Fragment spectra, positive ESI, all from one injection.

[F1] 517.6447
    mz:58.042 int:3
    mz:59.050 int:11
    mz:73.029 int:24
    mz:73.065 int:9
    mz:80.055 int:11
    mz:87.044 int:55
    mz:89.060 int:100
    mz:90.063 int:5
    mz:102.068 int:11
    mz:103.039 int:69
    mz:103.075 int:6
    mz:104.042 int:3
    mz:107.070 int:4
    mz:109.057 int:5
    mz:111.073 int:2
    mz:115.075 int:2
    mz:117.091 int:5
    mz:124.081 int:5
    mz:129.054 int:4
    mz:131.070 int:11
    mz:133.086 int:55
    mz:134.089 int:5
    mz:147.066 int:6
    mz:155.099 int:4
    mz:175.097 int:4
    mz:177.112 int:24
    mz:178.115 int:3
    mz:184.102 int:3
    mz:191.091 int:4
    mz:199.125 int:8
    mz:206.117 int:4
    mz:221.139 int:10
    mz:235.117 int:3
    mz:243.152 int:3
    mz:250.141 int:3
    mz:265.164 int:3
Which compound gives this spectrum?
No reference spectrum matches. Formula: undetermined. By mass alone: 133.086 C6H13O3+, 131.070 C6H11O3+, 103.075 C5H11O2+, 103.039 C4H7O3+, 89.060 C4H9O2+, 87.044 C4H7O2+, 73.065 C4H9O+, 73.029 C3H5O2+. Often a marker: 133.086 (polyethylene glycol unit), 89.060 (polyethylene glycol unit); isomers are possible. The spectrum may be mixed. It comes off at 593 s. Energy setting: 30.

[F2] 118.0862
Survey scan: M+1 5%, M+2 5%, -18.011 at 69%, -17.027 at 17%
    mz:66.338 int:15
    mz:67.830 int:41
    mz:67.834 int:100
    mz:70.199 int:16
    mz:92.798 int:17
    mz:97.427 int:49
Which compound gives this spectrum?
Ion formula probably C5H12NO2+. A better scan would help confirm this. Some main peaks are unassigned, so the spectrum may be mixed. It comes off at 594 s. Energy setting: 30.

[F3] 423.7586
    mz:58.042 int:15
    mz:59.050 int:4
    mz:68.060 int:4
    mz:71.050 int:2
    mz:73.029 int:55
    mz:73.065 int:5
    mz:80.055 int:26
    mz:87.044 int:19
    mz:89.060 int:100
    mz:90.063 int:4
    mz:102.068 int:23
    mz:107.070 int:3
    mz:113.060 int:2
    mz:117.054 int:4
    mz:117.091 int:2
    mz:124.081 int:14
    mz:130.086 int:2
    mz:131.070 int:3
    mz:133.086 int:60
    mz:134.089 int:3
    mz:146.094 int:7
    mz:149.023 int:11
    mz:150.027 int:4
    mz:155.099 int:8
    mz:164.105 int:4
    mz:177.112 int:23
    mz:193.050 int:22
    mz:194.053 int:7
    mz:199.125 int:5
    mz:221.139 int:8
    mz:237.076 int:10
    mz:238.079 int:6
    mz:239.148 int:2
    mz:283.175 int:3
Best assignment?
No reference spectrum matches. Formula: undetermined. By mass alone: 133.086 C6H13O3+, 89.060 C4H9O2+, 87.044 C4H7O2+, 73.029 C3H5O2+. Often a marker: 133.086 (polyethylene glycol unit), 89.060 (polyethylene glycol unit); isomers are possible. The spectrum may be mixed. It comes off at 600 s. Energy setting: 30.

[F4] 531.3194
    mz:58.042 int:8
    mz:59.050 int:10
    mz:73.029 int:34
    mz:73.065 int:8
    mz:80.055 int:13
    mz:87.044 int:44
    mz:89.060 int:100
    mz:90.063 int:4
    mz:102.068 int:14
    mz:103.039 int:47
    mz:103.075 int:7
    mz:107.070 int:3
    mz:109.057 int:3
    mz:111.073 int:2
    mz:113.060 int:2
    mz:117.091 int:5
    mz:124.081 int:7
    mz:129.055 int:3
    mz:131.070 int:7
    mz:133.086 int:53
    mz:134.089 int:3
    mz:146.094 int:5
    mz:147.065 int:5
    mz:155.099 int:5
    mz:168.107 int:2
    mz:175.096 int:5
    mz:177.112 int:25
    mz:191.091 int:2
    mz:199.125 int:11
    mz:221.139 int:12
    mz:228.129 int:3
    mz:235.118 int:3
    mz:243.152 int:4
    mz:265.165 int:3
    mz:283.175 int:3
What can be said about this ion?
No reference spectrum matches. Formula: undetermined. By mass alone: 133.086 C6H13O3+, 131.070 C6H11O3+, 117.091 C6H13O2+, 103.075 C5H11O2+, 103.039 C4H7O3+, 89.060 C4H9O2+, 87.044 C4H7O2+, 73.065 C4H9O+, 73.029 C3H5O2+, 59.050 C3H7O+. Often a marker: 133.086 (polyethylene glycol unit), 89.060 (polyethylene glycol unit); isomers are possible. The spectrum may be mixed. It comes off at 596 s. Energy setting: 30.

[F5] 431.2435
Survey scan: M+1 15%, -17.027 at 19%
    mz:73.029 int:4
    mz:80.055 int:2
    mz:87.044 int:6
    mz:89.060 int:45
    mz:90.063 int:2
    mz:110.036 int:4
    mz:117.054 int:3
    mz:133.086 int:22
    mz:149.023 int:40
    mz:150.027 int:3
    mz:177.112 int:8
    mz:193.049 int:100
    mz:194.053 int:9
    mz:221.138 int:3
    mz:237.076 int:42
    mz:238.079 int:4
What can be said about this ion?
Reads as multiply charged ion. Another ion of the same compound would help confirm this. Confidence 0.90. It comes off at 599 s. Energy setting: 30.

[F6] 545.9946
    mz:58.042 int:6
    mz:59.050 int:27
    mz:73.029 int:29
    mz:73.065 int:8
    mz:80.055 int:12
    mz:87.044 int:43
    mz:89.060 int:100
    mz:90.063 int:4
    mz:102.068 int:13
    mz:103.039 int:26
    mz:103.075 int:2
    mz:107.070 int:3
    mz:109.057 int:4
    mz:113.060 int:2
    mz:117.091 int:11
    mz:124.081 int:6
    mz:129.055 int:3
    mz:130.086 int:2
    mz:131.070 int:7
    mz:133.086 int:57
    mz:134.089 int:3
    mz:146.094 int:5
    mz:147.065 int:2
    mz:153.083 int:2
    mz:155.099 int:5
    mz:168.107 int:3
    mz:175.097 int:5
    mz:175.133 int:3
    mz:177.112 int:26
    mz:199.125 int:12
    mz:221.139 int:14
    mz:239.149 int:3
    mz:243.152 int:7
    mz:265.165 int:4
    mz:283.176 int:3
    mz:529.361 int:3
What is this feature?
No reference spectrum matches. Formula: undetermined. By mass alone: 133.086 C6H13O3+, 131.070 C6H11O3+, 117.091 C6H13O2+, 103.039 C4H7O3+, 89.060 C4H9O2+, 87.044 C4H7O2+, 73.065 C4H9O+, 73.029 C3H5O2+, 59.050 C3H7O+. Often a marker: 133.086 (polyethylene glycol unit), 89.060 (polyethylene glycol unit); isomers are possible. The spectrum may be mixed. It comes off at 596 s. Energy setting: 30.

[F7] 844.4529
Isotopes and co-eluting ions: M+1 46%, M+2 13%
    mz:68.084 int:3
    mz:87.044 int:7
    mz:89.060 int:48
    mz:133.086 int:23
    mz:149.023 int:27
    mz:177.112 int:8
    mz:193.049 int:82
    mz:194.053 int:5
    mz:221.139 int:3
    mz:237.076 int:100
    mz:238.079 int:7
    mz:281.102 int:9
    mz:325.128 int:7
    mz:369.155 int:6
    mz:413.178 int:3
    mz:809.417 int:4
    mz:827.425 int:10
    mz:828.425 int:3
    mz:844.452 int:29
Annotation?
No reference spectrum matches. Formula: undetermined. Mass differences fit NH3 to 827.425. By mass alone: 133.086 C6H13O3+, 89.060 C4H9O2+, 87.044 C4H7O2+. Often a marker: 133.086 (polyethylene glycol unit), 89.060 (polyethylene glycol unit); isomers are possible. It comes off at 599 s. Energy setting: 30.

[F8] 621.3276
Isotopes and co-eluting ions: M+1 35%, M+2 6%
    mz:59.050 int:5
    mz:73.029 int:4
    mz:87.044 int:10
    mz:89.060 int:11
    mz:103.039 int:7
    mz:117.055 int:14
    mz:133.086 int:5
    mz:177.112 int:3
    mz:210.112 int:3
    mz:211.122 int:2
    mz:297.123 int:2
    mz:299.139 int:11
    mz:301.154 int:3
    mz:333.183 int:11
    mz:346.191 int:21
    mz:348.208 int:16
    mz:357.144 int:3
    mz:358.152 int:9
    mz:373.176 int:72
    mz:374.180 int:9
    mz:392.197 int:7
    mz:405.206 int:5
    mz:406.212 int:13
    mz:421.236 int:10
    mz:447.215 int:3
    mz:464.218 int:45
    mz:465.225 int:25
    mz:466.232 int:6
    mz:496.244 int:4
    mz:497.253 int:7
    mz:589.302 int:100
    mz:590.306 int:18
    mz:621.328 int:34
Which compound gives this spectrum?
Ion formula probably C34H45N4O7+. Confidence 0.74. It comes off at 597 s. Energy setting: 30.
Peak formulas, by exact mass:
- m/z 59.050 C3H7O+
- m/z 87.044 C4H7O2+
- m/z 103.039 C4H7O3+
- m/z 117.055 C5H9O3+
- m/z 299.139 C17H19N2O3+
- m/z 346.191 C22H24N3O+
- m/z 348.208 C22H26N3O+
- m/z 373.176 C20H25N2O5+
- m/z 392.197 C23H26N3O3+
- m/z 405.206 C26H29O4+
- m/z 406.212 C24H28N3O3+
- m/z 464.218 C26H30N3O5+
- m/z 466.232 C26H32N3O5+
- m/z 496.244 C27H34N3O6+
- m/z 497.253 C29H37O7+
- m/z 589.302 C33H41N4O6+
- m/z 621.328 C34H45N4O7+ (precursor)

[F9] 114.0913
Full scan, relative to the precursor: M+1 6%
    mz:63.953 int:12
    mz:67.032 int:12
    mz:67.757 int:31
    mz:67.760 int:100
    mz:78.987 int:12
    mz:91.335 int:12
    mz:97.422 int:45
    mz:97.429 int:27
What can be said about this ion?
Ion formula probably C6H12NO+. Some main peaks are unassigned, so the spectrum may be mixed. It comes off at 599 s. Energy setting: 30.

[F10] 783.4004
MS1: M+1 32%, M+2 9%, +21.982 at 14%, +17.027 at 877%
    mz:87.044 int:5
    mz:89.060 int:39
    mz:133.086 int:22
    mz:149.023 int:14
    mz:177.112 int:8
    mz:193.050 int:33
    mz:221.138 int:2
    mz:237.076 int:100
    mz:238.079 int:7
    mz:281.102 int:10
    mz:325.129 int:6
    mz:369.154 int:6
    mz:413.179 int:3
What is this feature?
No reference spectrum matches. Formula: undetermined. By mass alone: 133.086 C6H13O3+, 89.060 C4H9O2+. Often a marker: 133.086 (polyethylene glycol unit), 89.060 (polyethylene glycol unit); isomers are possible. It comes off at 595 s. Energy setting: 30.

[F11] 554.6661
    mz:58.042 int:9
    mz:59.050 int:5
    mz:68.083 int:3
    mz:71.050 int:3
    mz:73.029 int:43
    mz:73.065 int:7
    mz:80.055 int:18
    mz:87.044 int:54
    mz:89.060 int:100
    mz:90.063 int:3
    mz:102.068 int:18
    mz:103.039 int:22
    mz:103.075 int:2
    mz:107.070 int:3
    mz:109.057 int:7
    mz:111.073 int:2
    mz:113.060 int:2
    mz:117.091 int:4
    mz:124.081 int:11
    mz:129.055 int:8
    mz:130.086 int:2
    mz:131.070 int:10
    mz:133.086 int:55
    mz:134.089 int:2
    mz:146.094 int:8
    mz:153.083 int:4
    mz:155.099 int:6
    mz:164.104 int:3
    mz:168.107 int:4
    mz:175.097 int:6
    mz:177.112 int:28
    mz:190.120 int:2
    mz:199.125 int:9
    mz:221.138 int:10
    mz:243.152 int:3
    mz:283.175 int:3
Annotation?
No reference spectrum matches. Formula: undetermined. By mass alone: 133.086 C6H13O3+, 131.070 C6H11O3+, 129.055 C6H9O3+, 103.039 C4H7O3+, 89.060 C4H9O2+, 87.044 C4H7O2+, 73.065 C4H9O+, 73.029 C3H5O2+. Often a marker: 133.086 (polyethylene glycol unit), 89.060 (polyethylene glycol unit); isomers are possible. The spectrum may be mixed. It comes off at 600 s. Energy setting: 30.

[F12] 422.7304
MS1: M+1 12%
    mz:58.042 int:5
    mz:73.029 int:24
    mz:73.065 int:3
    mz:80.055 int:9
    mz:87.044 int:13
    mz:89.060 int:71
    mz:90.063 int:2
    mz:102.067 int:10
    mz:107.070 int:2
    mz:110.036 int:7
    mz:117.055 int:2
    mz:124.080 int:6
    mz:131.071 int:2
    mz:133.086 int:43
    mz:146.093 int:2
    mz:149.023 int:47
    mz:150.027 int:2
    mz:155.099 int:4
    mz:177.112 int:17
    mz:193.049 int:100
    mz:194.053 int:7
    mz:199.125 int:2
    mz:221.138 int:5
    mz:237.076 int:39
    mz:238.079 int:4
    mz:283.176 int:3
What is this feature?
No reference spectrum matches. Formula: undetermined. By mass alone: 133.086 C6H13O3+, 89.060 C4H9O2+, 87.044 C4H7O2+, 73.029 C3H5O2+. Often a marker: 133.086 (polyethylene glycol unit), 89.060 (polyethylene glycol unit); isomers are possible. It comes off at 599 s. Energy setting: 30.

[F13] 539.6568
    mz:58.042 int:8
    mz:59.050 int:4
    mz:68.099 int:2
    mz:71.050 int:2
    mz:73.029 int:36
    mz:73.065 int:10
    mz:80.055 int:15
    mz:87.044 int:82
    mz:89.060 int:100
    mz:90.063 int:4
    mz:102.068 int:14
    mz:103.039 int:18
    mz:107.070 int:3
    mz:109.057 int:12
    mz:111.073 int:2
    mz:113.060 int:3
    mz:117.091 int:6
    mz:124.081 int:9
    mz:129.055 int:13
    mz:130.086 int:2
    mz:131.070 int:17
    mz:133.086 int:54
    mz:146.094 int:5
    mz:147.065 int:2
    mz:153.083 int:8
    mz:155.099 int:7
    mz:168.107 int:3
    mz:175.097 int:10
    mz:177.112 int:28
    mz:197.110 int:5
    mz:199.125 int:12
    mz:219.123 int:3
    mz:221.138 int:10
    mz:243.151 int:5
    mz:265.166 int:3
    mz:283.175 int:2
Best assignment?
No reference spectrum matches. Formula: undetermined. By mass alone: 133.086 C6H13O3+, 131.070 C6H11O3+, 129.055 C6H9O3+, 117.091 C6H13O2+, 103.039 C4H7O3+, 89.060 C4H9O2+, 87.044 C4H7O2+, 73.065 C4H9O+, 73.029 C3H5O2+. Often a marker: 133.086 (polyethylene glycol unit), 89.060 (polyethylene glycol unit); isomers are possible. The spectrum may be mixed. It comes off at 595 s. Energy setting: 30.

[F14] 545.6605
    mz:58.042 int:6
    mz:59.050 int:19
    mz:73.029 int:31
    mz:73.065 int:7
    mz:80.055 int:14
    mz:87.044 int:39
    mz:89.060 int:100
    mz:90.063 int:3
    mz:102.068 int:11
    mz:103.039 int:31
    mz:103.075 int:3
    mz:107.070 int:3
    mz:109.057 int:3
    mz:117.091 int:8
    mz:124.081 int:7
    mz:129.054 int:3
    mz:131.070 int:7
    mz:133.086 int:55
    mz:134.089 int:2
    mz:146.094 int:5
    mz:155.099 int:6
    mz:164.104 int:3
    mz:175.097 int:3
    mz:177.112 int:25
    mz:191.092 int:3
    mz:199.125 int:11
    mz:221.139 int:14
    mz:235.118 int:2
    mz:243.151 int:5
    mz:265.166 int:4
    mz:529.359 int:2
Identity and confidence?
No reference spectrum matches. Formula: undetermined. By mass alone: 133.086 C6H13O3+, 131.070 C6H11O3+, 117.091 C6H13O2+, 103.039 C4H7O3+, 89.060 C4H9O2+, 87.044 C4H7O2+, 73.065 C4H9O+, 73.029 C3H5O2+, 59.050 C3H7O+. Often a marker: 133.086 (polyethylene glycol unit), 89.060 (polyethylene glycol unit); isomers are possible. The spectrum may be mixed. It comes off at 597 s. Energy setting: 30.

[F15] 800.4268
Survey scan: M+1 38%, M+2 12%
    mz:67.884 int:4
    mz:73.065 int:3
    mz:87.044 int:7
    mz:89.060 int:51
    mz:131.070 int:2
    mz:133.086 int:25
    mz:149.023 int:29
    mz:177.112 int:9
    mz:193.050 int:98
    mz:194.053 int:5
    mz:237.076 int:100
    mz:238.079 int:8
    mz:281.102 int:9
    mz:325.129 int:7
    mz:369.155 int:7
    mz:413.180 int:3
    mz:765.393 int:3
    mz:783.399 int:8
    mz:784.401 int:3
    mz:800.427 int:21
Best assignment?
Ion formula probably C36H66NO18+. Confidence 0.66. It comes off at 593 s. Energy setting: 30.
Peak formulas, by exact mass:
- m/z 87.044 C4H7O2+
- m/z 89.060 C4H9O2+
- m/z 133.086 C6H13O3+
- m/z 149.023 C8H5O3+
- m/z 177.112 C8H17O4+
- m/z 193.050 C10H9O4+
- m/z 237.076 C12H13O5+
- m/z 281.102 C14H17O6+
- m/z 325.129 C16H21O7+
- m/z 369.155 C18H25O8+
- m/z 783.399 C36H63O18+
- m/z 800.427 C36H66NO18+ (precursor)

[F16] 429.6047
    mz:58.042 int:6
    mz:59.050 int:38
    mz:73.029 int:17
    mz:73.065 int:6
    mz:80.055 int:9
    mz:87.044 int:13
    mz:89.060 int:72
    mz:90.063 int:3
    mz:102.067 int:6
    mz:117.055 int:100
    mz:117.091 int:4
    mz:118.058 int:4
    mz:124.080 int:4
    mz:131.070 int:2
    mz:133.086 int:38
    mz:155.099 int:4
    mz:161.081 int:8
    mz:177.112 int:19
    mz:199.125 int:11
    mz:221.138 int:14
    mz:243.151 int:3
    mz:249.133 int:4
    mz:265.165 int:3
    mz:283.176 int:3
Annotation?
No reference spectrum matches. Formula: undetermined. By mass alone: 133.086 C6H13O3+, 117.055 C5H9O3+, 89.060 C4H9O2+, 87.044 C4H7O2+, 73.065 C4H9O+, 73.029 C3H5O2+, 59.050 C3H7O+. Often a marker: 133.086 (polyethylene glycol unit), 89.060 (polyethylene glycol unit); isomers are possible. The spectrum may be mixed. It comes off at 598 s. Energy setting: 30.

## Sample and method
Mass spectrometer: Thermo Scientific Q Exactive Plus
Repository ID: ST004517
